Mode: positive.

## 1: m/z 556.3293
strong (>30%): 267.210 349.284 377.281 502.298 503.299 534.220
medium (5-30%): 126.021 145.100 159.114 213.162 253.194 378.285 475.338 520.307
Tentatively CC(CCC(O)C(C)C(=O)NCCS(=O)(=O)O)C1CCC2C3C(O)CC4CC(O)CCC4(C)C3CC(O)C12C or a related isomer (C29H51NO8S, [M+H-H2O]+). This scan alone may not settle the call. Confidence 0.64. Eluted at 290 s.
Annotated peaks: 126.021 = C2H8NO3S+; 145.100 = C11H13+; 213.162 = C16H21+; 253.194 = C19H25+; 267.210 = C20H27+; 349.284 = C26H37+; 377.281 = C27H37O+; 475.338 = C29H47O5+ (H3NO2S lost); 502.298 = C29H44NO4S+ (3 H2O lost); 520.307 = C29H46NO5S+ (2 H2O lost)

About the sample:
Source given for the study: animalia
Instrument: maXis
Preparation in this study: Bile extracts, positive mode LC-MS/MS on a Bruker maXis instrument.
Material: bile
Method: positive mode LC-MS/MS, maXis
Dataset: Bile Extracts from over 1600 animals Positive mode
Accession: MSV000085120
